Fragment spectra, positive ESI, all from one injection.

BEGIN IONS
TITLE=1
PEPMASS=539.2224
181.084 5
225.108 20 C10H18NaO4+
267.136 7
303.085 8
337.106 100
338.113 26
481.144 5 C24H26NaO9+ (C4H10 lost)
536.185 10
537.189 7
END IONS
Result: Tentative composition C28H36NaO9+. A better scan would help confirm this. Estimated probability 0.74. tR 2.0 min.

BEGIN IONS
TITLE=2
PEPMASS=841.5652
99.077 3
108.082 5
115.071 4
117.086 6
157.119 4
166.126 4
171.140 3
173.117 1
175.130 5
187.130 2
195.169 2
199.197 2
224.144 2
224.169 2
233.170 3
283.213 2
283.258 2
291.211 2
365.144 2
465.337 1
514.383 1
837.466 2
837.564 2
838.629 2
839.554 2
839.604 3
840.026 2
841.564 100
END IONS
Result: Tentative composition C54H73N4O4+. This ion alone may not settle the call. tR 6.3 min.

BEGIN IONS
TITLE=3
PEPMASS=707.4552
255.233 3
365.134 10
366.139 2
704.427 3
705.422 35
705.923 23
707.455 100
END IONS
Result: Tentative composition C34H68NaO13+. This ion alone may not settle the call. tR 4.7 min.

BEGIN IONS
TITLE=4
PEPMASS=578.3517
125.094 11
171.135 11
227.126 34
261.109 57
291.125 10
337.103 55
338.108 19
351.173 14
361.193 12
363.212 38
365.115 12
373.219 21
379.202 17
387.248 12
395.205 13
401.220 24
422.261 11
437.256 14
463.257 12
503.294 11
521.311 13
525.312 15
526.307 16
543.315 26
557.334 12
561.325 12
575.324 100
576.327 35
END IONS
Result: Tentative composition C28H52NO11+. This ion alone may not settle the call. tR 3.8 min.

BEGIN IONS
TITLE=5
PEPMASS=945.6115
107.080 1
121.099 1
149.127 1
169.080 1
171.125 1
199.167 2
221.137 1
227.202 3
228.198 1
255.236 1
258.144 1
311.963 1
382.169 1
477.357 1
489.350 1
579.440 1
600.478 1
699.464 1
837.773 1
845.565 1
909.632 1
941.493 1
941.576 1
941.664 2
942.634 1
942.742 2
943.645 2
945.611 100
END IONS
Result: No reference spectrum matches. No formula scored well. Losses from the precursor: HCl to 909.632. Fragments with one fitting formula: 107.080 C3H11N2O2+. tR 5.9 min.

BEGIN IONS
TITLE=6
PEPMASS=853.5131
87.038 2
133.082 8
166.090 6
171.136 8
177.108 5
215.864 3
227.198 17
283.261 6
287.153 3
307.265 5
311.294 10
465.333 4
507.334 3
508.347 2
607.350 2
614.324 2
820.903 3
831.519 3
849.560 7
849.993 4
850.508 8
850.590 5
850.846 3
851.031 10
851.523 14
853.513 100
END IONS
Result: Tentative composition C48H79KO8P+. This ion alone may not settle the call. tR 5.2 min.

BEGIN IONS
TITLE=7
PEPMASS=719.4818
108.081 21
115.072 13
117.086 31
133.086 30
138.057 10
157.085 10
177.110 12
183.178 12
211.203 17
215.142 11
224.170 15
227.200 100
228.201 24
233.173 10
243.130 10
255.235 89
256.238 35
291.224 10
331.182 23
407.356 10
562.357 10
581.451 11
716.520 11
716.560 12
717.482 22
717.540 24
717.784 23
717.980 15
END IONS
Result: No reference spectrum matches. No formula scored well. Fragments with one fitting formula: 108.081 C7H10N+. tR 6.1 min.

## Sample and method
Source: Homo sapiens
Mass spectrometer: maXis
This injection: clinical group: healthy; material: skin
Study: DrugMetabolism
Tags: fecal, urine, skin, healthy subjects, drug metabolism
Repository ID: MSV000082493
